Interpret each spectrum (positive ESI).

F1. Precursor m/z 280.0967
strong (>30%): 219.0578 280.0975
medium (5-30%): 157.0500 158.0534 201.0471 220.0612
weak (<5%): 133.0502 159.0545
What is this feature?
Tentative composition C18H16OP+. What was isolated is the M+1 isotope of that ion. Observed at 0.0 min.

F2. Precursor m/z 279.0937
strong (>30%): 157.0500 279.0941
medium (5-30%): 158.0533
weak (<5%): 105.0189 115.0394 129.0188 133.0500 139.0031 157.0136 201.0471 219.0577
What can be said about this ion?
Tentative composition C18H16OP+. Observed at 0.4 min.

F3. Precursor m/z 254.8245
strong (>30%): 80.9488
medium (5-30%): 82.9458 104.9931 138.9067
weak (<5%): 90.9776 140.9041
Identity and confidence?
Likely inorganic or metal-containing ion. Confidence 0.80. Observed at 1.2 min.

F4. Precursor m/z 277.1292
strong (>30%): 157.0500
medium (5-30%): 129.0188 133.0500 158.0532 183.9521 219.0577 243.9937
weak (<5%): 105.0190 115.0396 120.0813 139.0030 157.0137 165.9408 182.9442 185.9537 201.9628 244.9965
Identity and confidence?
Likely Triethyl citrate, CCOC(=O)CC(O)(CC(=O)OCC)C(=O)OCC or a close isomer (C12H20O7, [M+H]+). Confidence 0.74. Observed at 1.5 min.
Peak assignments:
105.0190: C3H5O4+
129.0188: C5H5O4+
133.0500: C5H9O4+
157.0500: C7H9O4+
Candidates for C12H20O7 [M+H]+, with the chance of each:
Triethyl citrate, CCOC(=O)CC(O)(CC(=O)OCC)C(=O)OCC (37%)
not listed (63%)

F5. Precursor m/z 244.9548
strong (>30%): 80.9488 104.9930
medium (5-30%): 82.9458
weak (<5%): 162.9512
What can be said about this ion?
Likely inorganic or metal-containing ion. Confidence 0.80. Observed at 1.2 min.

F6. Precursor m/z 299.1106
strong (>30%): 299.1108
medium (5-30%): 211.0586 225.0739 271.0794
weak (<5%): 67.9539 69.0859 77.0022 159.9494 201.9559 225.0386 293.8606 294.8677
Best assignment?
Likely Triethyl citrate, CCOC(=O)CC(O)(CC(=O)OCC)C(=O)OCC (C12H20O7, [M+Na]+). Likely class: Carboxylic acids and derivatives. Confidence 0.89. Observed at 0.0 min.
Peak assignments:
211.0586: C8H12NaO5+ (loss of C4H8O2)
225.0386: C8H10NaO6+ (loss of C4H10O)
225.0739: C9H14NaO5+ (loss of C3H6O2)
271.0794: C10H16NaO7+ (loss of C2H4)
299.1108: C12H20NaO7+ precursor
Candidates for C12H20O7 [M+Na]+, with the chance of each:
Triethyl citrate, CCOC(=O)CC(O)(CC(=O)OCC)C(=O)OCC (89%)
not listed (11%)

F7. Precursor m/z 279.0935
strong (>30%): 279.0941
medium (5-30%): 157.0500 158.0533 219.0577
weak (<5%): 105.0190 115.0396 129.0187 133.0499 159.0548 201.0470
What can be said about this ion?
Tentative composition C18H16OP+. Observed at 0.0 min.

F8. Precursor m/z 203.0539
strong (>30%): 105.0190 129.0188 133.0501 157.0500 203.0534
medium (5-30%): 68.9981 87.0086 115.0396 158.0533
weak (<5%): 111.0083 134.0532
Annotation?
Fragments with one fitting formula: 157.0500 C7H9O4+, 133.0501 C5H9O4+, 129.0188 C5H5O4+, 115.0396 C5H7O3+, 105.0190 C3H5O4+. Observed at 1.3 min.

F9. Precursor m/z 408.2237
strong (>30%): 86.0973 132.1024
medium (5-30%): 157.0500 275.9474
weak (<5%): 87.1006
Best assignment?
Fragments with one fitting formula: 157.0500 C7H9O4+, 132.1024 C6H14NO2+. Observed at 1.5 min.

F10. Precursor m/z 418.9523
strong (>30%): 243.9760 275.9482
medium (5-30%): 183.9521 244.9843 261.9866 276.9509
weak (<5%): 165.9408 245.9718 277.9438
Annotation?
Likely inorganic or metal-containing ion. Confidence 0.80. Observed at 1.5 min.

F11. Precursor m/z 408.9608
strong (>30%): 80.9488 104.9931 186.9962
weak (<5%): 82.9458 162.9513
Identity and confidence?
Reads as salt cluster ion (C8H12O8ClNa6+). Confidence 0.95. Observed at 1.3 min.

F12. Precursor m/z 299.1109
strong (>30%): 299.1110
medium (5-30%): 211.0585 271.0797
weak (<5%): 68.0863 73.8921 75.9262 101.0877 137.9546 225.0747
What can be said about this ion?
Likely Triethyl citrate, CCOC(=O)CC(O)(CC(=O)OCC)C(=O)OCC (C12H20O7, [M+Na]+). Likely class: Carboxylic acids and derivatives. Confidence 0.90. Observed at 0.8 min.
Peak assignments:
211.0585: C8H12NaO5+ (loss of C4H8O2)
225.0747: C9H14NaO5+ (loss of C3H6O2)
271.0797: C10H16NaO7+ (loss of C2H4)
299.1110: C12H20NaO7+ precursor
Candidates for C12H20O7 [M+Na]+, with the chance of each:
Triethyl citrate, CCOC(=O)CC(O)(CC(=O)OCC)C(=O)OCC (90%)
not listed (10%)

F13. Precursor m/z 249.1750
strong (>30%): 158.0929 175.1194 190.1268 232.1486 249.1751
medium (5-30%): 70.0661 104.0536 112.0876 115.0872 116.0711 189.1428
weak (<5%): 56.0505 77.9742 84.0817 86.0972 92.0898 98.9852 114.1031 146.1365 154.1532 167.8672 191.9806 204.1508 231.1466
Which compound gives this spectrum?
Mass differences fit NH3 to 232.1486. Fragments with one fitting formula: 115.0872 C5H11N2O+, 114.1031 C5H12N3+, 86.0972 C5H12N+. Observed at 1.5 min.

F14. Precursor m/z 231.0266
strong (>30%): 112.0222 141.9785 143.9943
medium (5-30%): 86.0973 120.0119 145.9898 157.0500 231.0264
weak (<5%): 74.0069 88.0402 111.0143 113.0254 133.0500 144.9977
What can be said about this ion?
Tentatively 2-amino-3-(pyridin-2-yldisulfanyl)propanoic acid, NC(CSSc1ccccn1)C(=O)O or a related isomer (C8H10N2O2S2, [M+H]+). Confidence 0.51. Observed at 1.5 min.
Peak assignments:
112.0222: C5H6NS+
120.0119: C3H6NO2S+
141.9785: C5H4NS2+ (loss of C3H7NO2)
143.9943: C5H6NS2+ (loss of C3H5NO2)
231.0264: C8H11N2O2S2+ precursor
Candidates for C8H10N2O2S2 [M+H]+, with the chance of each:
2-amino-3-(pyridin-2-yldisulfanyl)propanoic acid, NC(CSSc1ccccn1)C(=O)O (42%)
not listed (58%)

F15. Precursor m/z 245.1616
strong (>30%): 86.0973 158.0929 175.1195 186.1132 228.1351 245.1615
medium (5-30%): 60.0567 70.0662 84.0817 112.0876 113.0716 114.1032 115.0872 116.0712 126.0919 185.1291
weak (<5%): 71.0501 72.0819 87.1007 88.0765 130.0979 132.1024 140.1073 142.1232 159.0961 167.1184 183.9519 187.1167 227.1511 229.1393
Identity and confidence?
Tentatively C4:0 N-Acyl Arginine, CCCC(=O)NC(CCCNC(=N)N)C(=O)O or a related isomer (C10H20N4O3, [M+H]+). This structure is predicted, not taken from a compound database. Likely class: Carboxylic acids and derivatives. Confidence 0.56. Observed at 1.5 min.
Peak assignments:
70.0662: C4H8N+
84.0817: C5H10N+
86.0973: C5H12N+
112.0876: C5H10N3+
113.0716: C5H9N2O+
114.1032: C5H12N3+
115.0872: C5H11N2O+
116.0712: C5H10NO2+
126.0919: C7H12NO+
130.0979: C5H12N3O+
132.1024: C6H14NO2+
140.1073: C8H14NO+
142.1232: C8H16NO+
158.0929: C6H12N3O2+ (loss of C4H9NO)
175.1195: C6H15N4O2+ (loss of C4H6O)
185.1291: C9H17N2O2+ (loss of CH4N2O)
186.1132: C9H16NO3+ (loss of CH5N3)
227.1511: C10H19N4O2+ (loss of H2O)
228.1351: C10H18N3O3+ (loss of NH3)
245.1615: C10H21N4O3+ precursor
Candidates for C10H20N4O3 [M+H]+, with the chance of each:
C4:0 N-Acyl Arginine, CCCC(=O)NC(CCCNC(=N)N)C(=O)O (in silico) (56%)
not listed (44%)

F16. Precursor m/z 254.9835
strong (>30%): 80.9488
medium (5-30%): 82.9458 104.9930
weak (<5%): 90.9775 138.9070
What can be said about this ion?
Likely inorganic or metal-containing ion. Confidence 0.80. Observed at 1.2 min.

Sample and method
Organism or sample type: Homo sapiens
MS platform: Q Exactive
Study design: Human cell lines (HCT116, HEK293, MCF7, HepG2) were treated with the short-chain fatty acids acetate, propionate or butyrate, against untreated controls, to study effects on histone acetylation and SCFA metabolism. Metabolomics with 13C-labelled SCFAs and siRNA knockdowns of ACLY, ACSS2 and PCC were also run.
Sample: material: cultured cells
Study: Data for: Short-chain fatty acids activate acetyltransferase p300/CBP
